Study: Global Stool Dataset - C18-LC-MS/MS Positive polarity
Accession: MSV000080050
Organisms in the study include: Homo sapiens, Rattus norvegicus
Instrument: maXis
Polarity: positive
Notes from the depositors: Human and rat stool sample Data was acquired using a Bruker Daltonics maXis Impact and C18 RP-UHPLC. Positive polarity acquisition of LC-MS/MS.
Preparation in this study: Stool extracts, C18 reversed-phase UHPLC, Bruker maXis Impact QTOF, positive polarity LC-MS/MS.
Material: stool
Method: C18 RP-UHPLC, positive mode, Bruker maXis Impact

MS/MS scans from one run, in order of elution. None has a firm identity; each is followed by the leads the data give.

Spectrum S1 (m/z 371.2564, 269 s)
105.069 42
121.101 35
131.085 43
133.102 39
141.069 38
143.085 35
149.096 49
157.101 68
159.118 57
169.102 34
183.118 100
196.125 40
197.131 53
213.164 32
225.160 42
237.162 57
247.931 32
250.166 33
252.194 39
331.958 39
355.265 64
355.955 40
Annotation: Fragment formulas: 237.162 C18H21+, 197.131 C15H17+, 157.101 C12H13+, 149.096 C10H13O+. Tentative composition C24H35O3+. Confidence 0.86.

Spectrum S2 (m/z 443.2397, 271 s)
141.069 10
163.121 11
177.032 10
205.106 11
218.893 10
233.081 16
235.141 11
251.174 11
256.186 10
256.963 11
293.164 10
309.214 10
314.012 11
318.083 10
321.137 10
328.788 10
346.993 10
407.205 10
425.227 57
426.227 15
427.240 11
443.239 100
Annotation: Tentative composition C24H36NaO6+.

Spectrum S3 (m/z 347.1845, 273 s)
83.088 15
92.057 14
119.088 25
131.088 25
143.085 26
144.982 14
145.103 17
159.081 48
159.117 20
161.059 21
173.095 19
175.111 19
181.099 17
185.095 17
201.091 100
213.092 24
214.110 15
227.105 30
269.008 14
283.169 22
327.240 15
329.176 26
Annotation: C20H27O5+; most likely C20H26O5 as [M+H]+. No structure assigned.

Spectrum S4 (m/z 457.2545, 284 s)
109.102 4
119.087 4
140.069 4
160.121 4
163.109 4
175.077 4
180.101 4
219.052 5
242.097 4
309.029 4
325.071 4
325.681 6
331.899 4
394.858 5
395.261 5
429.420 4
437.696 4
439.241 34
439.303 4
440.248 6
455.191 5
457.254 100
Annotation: Tentative composition C25H38NaO6+. This scan alone may not settle the call.

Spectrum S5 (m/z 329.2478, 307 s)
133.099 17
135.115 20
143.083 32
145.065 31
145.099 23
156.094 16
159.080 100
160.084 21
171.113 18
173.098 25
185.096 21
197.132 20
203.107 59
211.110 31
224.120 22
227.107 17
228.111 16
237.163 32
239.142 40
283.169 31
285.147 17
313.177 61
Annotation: Tentative composition C22H33O2+. Much of the strong signal is not assigned to this ion.

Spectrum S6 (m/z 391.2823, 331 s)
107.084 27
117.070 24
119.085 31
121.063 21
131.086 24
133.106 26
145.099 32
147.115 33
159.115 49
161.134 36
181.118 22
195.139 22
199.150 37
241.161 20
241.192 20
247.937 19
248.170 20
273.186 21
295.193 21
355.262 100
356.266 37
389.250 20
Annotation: Ion formula C24H39O4+; adduct and structure open. This scan alone may not settle the call. Much of the strong signal is not assigned to this ion.

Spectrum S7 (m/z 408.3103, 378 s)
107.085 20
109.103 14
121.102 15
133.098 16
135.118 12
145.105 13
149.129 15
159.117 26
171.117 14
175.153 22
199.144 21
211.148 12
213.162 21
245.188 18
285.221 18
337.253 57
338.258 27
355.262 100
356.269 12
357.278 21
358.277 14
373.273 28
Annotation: Tentatively 7alpha-hydroxy-3-oxo-5beta-cholan-24-oate, CC(CCC(=O)O)C1CCC2C3C(O)CC4CC(=O)CCC4(C)C3CCC12C or a related isomer (C24H38O4, [M+NH4]+). Likely class: Steroids and steroid derivatives. Confidence 0.65.
Ranked candidates for C24H38O4 [M+NH4]+: 7alpha-hydroxy-3-oxo-5beta-cholan-24-oate, CC(CCC(=O)O)C1CCC2C3C(O)CC4CC(=O)CCC4(C)C3CCC12C: 39% | 12alpha-hydroxy-3-oxo-5beta-cholan-24-oate, CC(CCC(=O)O)C1CCC2C3CCC4CC(=O)CCC4(C)C3CC(O)C12C: 24% | 3beta-Hydroxy-11-oxo-5beta-cholan-24-oic Acid, CC(CCC(=O)O)C1CCC2C3CCC4CC(O)CCC4(C)C3C(=O)CC12C: 6% | CC(CCC(=O)O)C1CCC2C3CC(=O)C4CC(O)CCC4(C)C3CCC12C: 5% | other: 26%

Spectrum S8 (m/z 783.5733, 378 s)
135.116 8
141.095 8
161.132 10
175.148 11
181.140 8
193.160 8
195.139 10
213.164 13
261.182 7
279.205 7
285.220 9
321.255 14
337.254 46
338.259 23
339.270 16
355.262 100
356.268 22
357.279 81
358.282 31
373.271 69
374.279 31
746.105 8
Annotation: Tentative composition C48H79O8+. Confidence 0.74.

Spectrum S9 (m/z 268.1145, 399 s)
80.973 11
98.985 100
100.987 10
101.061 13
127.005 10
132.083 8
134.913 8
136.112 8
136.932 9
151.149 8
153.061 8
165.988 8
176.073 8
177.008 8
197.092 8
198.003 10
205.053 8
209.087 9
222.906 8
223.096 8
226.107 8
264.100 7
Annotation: By mass alone: 136.112 C9H14N+, 101.061 C5H9O2+.

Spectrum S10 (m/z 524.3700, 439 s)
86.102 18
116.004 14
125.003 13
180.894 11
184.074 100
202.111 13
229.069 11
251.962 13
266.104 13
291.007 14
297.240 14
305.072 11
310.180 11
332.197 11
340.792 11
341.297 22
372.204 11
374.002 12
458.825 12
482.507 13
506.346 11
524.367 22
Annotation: Tentative composition C26H55NO7P+.

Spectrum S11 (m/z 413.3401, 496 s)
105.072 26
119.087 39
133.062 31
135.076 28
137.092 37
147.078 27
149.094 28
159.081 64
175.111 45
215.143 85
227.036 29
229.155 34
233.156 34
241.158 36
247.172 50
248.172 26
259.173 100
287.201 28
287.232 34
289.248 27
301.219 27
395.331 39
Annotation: Mass differences fit H2O to 395.331.

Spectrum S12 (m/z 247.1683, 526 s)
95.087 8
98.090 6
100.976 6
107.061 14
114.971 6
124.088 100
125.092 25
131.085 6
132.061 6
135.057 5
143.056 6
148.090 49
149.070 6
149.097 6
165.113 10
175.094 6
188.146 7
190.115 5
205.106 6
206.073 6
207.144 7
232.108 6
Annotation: Peaks explained: 149.097 C10H13O+, 131.085 C10H11+. Tentative composition C16H23O2+. Confidence 0.78.

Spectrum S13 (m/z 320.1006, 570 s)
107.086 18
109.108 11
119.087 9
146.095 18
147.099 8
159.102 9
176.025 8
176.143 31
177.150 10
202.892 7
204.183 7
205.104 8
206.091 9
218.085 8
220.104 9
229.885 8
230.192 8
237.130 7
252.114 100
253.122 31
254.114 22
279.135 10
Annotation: By mass alone: 107.086 C8H11+.

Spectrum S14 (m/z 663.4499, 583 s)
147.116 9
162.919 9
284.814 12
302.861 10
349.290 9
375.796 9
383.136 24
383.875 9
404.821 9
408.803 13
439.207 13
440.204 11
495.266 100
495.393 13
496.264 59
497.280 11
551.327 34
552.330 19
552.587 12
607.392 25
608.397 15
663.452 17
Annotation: Peaks explained: 607.392 C38H56O4P+, 551.327 C34H48O4P+, 497.280 C30H42O4P+, 495.393 C30H56O3P+, 495.266 C30H40O4P+, 147.116 C11H15+. C42H64O4P+; most likely C42H63O4P as [M+H]+. No structure assigned. Likely class: Organic phosphoric acids and derivatives. Confidence 0.79.
Ranked candidates for C42H63O4P [M+H]+: Tris(2,4-di-tert-butylphenyl)phosphate, CC(C)(C)c1ccc(OP(=O)(Oc2ccc(C(C)(C)C)cc2C(C)(C)C)Oc2ccc(C(C)(C)C)cc2C(C)(C)C)c(C(C)(C)C)c1: 37% | tris(2,6-ditert-butylphenyl) phosphate, CC(C)(C)c1cccc(C(C)(C)C)c1OP(=O)(Oc1c(C(C)(C)C)cccc1C(C)(C)C)Oc1c(C(C)(C)C)cccc1C(C)(C)C: 9% | tris(2,3-ditert-butylphenyl) phosphate, CC(C)(C)c1cccc(OP(=O)(Oc2cccc(C(C)(C)C)c2C(C)(C)C)Oc2cccc(C(C)(C)C)c2C(C)(C)C)c1C(C)(C)C: 4% | tris(2,5-ditert-butylphenyl) phosphate, CC(C)(C)c1ccc(C(C)(C)C)c(OP(=O)(Oc2cc(C(C)(C)C)ccc2C(C)(C)C)Oc2cc(C(C)(C)C)ccc2C(C)(C)C)c1: 4% | other: 46%

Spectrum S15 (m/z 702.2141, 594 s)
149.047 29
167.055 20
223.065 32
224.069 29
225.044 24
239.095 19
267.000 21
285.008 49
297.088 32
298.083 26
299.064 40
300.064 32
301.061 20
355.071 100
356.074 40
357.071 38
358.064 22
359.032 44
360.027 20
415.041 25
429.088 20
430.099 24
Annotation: Likely siloxane background ion. Confidence 0.95.

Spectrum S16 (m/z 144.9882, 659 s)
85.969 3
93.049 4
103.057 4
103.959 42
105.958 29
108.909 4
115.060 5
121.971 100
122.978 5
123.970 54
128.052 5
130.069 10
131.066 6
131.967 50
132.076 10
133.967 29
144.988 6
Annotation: Likely inorganic or metal-containing ion. Confidence 0.80.
